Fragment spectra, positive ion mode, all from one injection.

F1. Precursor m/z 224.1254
# very strong (>60%)
51.0220 [C4H3+],77.0377 [C6H5+]
# strong (25-60%)
78.0486,91.0503
# medium (5-25%)
63.0225 [C5H3+],65.0401,102.0416
# weak (<5%)
58.0611
Interpretation: The ion is C12H18NO3+. A better scan would help confirm this. (p = 0.91). It comes off at 0.1 min.

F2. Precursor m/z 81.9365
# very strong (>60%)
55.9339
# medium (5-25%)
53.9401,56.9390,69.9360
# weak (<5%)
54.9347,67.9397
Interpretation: Likely inorganic or metal-containing ion. (p = 0.80). It comes off at 0.3 min.

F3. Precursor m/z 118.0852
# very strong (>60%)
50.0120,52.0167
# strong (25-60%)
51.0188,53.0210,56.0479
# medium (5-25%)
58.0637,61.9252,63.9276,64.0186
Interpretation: Best ion formula, uncertain: C5H12NO2+. Some main peaks are unassigned, so the spectrum may be mixed. It comes off at 0.4 min.

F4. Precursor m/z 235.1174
# very strong (>60%)
56.0484 [C3H6N+],70.0644 [C4H8N+],81.0446 [C4H5N2+],82.0503,83.0600 [C4H7N2+]
# strong (25-60%)
54.0333 [C3H4N+],66.0322 [C4H4N+]
# medium (5-25%)
55.0514,66.0484,80.9743,84.9575,85.0735,91.0516,92.0353,93.0459 [C5H5N2+],109.0785,114.9026,118.0606 [C3H8N3O2+]
Interpretation: [M+H]+ of C11H14N4O2; a weak lead is Cyclo(his-pro), O=C1C(Cc2cnc[nH]2)N=C(O)C2CCCN12 or something close to it. (p = 0.67). It comes off at 0.4 min.
Possible structures for C11H14N4O2 [M+H]+ (probability): Cyclo(his-pro), O=C1C(Cc2cnc[nH]2)N=C(O)C2CCCN12, p=0.35 | something else, p=0.65

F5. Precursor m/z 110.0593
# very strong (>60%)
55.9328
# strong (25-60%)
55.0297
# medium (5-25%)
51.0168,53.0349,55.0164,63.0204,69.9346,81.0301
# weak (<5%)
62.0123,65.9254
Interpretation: The ion is C6H8NO+. A better scan would help confirm this. Some main peaks are unassigned, so the spectrum may be mixed. It comes off at 0.4 min.

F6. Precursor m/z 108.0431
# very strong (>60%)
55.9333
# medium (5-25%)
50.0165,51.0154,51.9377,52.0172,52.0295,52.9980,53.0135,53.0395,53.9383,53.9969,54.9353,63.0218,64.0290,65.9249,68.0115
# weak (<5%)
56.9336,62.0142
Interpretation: Likely formula C6H5NO ([M+H]+, ion C6H6NO+). Some main peaks are unassigned, so the spectrum may be mixed. It comes off at 0.5 min.

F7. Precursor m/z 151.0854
# very strong (>60%)
53.0130 [C2HN2+],55.0280 [C2H3N2+]
# strong (25-60%)
54.0331 [C3H4N+]
# medium (5-25%)
51.0209,53.0386 [C4H5+],54.0160,65.0112,65.0381 [C5H5+],67.0498,68.0219,68.0502 [C4H6N+],69.0040,76.0148,79.0384,80.0461,81.0432 [C4H5N2+],82.0444,83.0592 [C4H7N2+]
Interpretation: Best ion formula, uncertain: C8H11N2O+. (p = 0.61). It comes off at 0.5 min.

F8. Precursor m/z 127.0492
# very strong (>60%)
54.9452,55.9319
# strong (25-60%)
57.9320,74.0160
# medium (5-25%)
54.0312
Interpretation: Best ion formula, uncertain: C5H7N2O2+. Some main peaks are unassigned, so the spectrum may be mixed. It comes off at 0.6 min.

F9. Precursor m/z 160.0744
# very strong (>60%)
51.0220 [C4H3+],66.0212,77.0375 [C6H5+]
# strong (25-60%)
50.0145,52.0171 [C3H2N+],52.0301,65.0125,79.0296,89.0371 [C7H5+]
# medium (5-25%)
53.0127,54.0208,67.0302,74.0165,78.0346 [C5H4N+],90.0437,93.0270,105.0438,140.0504
Interpretation: Likely formula C10H9NO ([M+H]+, ion C10H10NO+). A better scan would help confirm this. (p = 0.89). It comes off at 0.6 min.

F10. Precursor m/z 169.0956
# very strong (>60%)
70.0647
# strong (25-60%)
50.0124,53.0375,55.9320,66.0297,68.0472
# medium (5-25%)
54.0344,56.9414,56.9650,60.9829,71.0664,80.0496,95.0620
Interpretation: The ion is C8H13N2O2+. A better scan would help confirm this. Some main peaks are unassigned, so the spectrum may be mixed. It comes off at 0.7 min.

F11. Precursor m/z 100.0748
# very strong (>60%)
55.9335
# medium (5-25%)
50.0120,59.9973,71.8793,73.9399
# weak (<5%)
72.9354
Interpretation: Best ion formula, uncertain: C5H10NO+. Some main peaks are unassigned, so the spectrum may be mixed. It comes off at 0.8 min.

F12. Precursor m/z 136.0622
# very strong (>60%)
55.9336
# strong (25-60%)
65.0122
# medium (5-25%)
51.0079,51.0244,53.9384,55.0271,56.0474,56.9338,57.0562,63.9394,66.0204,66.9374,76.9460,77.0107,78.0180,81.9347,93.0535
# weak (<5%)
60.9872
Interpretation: The ion is C5H6N5+. A better scan would help confirm this. Some main peaks are unassigned, so the spectrum may be mixed. It comes off at 0.8 min.

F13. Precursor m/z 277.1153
# very strong (>60%)
77.0379 [C6H5+]
# strong (25-60%)
91.0526 [C7H7+],107.0476 [C7H7O+]
# medium (5-25%)
53.0395 [C4H5+],55.0167 [C3H3O+],56.0493 [C3H6N+],58.0205,58.0639 [C3H8N+],65.0377 [C5H5+],68.0473,84.0449 [C4H6NO+],101.0420,109.9609,120.0476,132.0502,132.9198,143.0763,147.0555 [C8H7N2O+]
Interpretation: [M+H]+ of C14H16N2O4; a weak lead is cyclo(3-Hydroxy-Pro-Tyr), O=C1NC(Cc2ccc(O)cc2)C(=O)N2CC(O)CC12 or something close to it. (p = 0.59). It comes off at 0.8 min.
Possible structures for C14H16N2O4 [M+H]+ (probability): cyclo(3-Hydroxy-Pro-Tyr), O=C1NC(Cc2ccc(O)cc2)C(=O)N2CC(O)CC12, p=0.59 | something else, p=0.41

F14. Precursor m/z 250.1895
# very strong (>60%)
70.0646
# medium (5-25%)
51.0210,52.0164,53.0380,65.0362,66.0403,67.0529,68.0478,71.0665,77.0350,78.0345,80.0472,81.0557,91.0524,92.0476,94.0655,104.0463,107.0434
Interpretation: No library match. Ranked ion formulas (unconfirmed): C14H24N3O+ (score 0.11, explains 61%). Fragments with one fitting formula: 94.0655 C6H8N+, 70.0646 C4H8N+, 52.0164 C3H2N+. Possible markers: 70.0646 (proline immonium). It comes off at 0.8 min.

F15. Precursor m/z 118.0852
# very strong (>60%)
51.0228 [C4H3+]
# strong (25-60%)
50.0107,52.0188 [C3H2N+],58.0645 [C3H8N+],62.0145,74.0130
# medium (5-25%)
53.0371 [C4H5+],55.9359,63.0239,65.9243,77.0339,91.8981
# weak (<5%)
67.0470
Interpretation: Best ion formula, uncertain: C5H12NO2+. (p = 0.67). It comes off at 0.9 min.

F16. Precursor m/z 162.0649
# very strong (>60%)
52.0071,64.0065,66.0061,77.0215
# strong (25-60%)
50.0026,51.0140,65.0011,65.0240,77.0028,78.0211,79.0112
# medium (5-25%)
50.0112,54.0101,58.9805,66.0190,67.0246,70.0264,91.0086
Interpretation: The ion is C8H8N3O+. A better scan would help confirm this. Some main peaks are unassigned, so the spectrum may be mixed. It comes off at 0.9 min.

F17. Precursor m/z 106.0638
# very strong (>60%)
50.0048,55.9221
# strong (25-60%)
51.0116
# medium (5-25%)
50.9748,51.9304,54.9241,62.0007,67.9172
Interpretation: Best ion formula, uncertain: C7H8N+. A better scan would help confirm this. Some main peaks are unassigned, so the spectrum may be mixed. It comes off at 0.9 min.

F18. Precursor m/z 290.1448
# very strong (>60%)
51.0220,56.0355,60.9851,66.0315 [C2H5NNa+],74.0562,94.0428,145.0763 [C9H9N2+],154.0630,191.0626
# strong (25-60%)
65.0356,70.0673,80.0486 [C5H6N+],82.0634,93.0677,95.0553,106.0617,130.0606,156.0466
Interpretation: Best ion formula, uncertain: C13H21N3NaO3+. This ion alone may not settle the call. (p = 0.54). It comes off at 0.9 min.

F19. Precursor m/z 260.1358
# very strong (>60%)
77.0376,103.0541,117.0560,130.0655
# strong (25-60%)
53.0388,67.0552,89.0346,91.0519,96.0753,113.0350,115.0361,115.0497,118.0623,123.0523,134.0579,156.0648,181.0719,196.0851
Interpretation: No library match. No formula scored well. Fragments with one fitting formula: 103.0541 C8H7+, 67.0552 C5H7+, 53.0388 C4H5+. It comes off at 0.9 min.

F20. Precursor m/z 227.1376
# very strong (>60%)
68.0487 [C4H6N+]
# strong (25-60%)
77.0369 [C6H5+]
# medium (5-25%)
55.0175 [C3H3O+],55.0538 [C4H7+],55.9365,63.0215 [C5H3+],70.0674,76.0271,86.0582 [C4H8NO+],89.0372 [C7H5+],105.0539 [C4H9O3+],115.0540 [C9H7+],117.0543 [C5H9O3+],120.0493,128.0463,141.0608,142.0508 [C6H8NO3+],151.0382
Interpretation: Best ion formula, uncertain: C11H19N2O3+. A better scan would help confirm this. (p = 0.88). It comes off at 1.0 min.

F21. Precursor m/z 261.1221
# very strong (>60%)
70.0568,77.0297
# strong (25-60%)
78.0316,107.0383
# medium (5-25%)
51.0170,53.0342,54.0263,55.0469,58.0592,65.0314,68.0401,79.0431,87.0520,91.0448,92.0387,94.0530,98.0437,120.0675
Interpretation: The ion is C14H17N2O3+. A better scan would help confirm this. Some main peaks are unassigned, so the spectrum may be mixed. It comes off at 1.0 min.

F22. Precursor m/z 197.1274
# very strong (>60%)
77.0380 [C6H5+]
# strong (25-60%)
51.0224 [C4H3+],70.0632,75.0236,101.0368 [C8H5+],126.0439
# medium (5-25%)
55.0529 [C4H7+],74.0145,87.0207,89.0379 [C7H5+],97.0739,99.0221,100.0298,127.0505 [C5H7N2O2+],128.0488,152.0479,153.0531,179.0599
Interpretation: Likely formula C10H16N2O2 ([M+H]+, ion C10H17N2O2+). (p = 0.80). It comes off at 1.1 min.

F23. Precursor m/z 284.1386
# very strong (>60%)
154.0639 [C11H8N+],181.0758 [C12H9N2+],182.0811,205.0735 [C14H9N2+]
# strong (25-60%)
115.0523 [C9H7+],127.0525 [C10H7+],151.0497 [C7H7N2O2+],155.0732,178.0632 [C13H8N+],206.0814,219.0877
# medium (5-25%)
128.0509,129.0590,130.0636 [C9H8N+],141.0529,179.0690,207.0897 [C14H11N2+],218.0793
Interpretation: Likely formula C16H17N3O2 ([M+H]+, ion C16H18N3O2+). (p = 0.77). It comes off at 1.1 min.

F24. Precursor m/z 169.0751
# very strong (>60%)
63.0222 [C5H3+]
# strong (25-60%)
65.0376 [C5H5+],89.0374 [C7H5+],115.0514
# medium (5-25%)
51.0223 [C4H3+],54.0345 [C3H4N+],61.0055,62.0138,64.0294,74.0130,75.0224,76.0157,77.0390 [C6H5+],86.0134,88.0274,113.0367 [C9H5+],114.0460,140.0470
Interpretation: [M+H]+ of C11H8N2; best candidate, uncertain: Norharman, c1ccc2c(c1)[nH]c1cnccc12. (p = 0.52). It comes off at 1.1 min.
Possible structures for C11H8N2 [M+H]+ (probability): Norharman, c1ccc2c(c1)[nH]c1cnccc12, p=0.52 | C1=Cc2c[nH]c3cccc(c23)C=N1, p=0.04 | something else, p=0.44

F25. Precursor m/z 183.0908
# very strong (>60%)
63.0221 [C5H3+],89.0382 [C7H5+]
# strong (25-60%)
65.0363,88.0284,115.0540 [C9H7+]
# medium (5-25%)
51.0236 [C4H3+],74.0135,75.0218,76.0271,77.0373 [C6H5+],87.0193,90.0431,113.0387 [C9H5+],114.0306,114.0431,125.0414,127.0504,140.0450
Interpretation: [M+H]+ of C12H10N2; best candidate, uncertain: Harman, Cc1nccc2c1[nH]c1ccccc12. (p = 0.53). It comes off at 1.2 min.
Possible structures for C12H10N2 [M+H]+ (probability): Harman, Cc1nccc2c1[nH]c1ccccc12, p=0.53 | Marinoquinoline A, Cc1nc2ccccc2c2cc[nH]c12, p=0.03 | something else, p=0.44

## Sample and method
Organism or sample type: Antarctic bacteria
Instrument: Agilent QTOF
Sample metadata: medium: M1
Title: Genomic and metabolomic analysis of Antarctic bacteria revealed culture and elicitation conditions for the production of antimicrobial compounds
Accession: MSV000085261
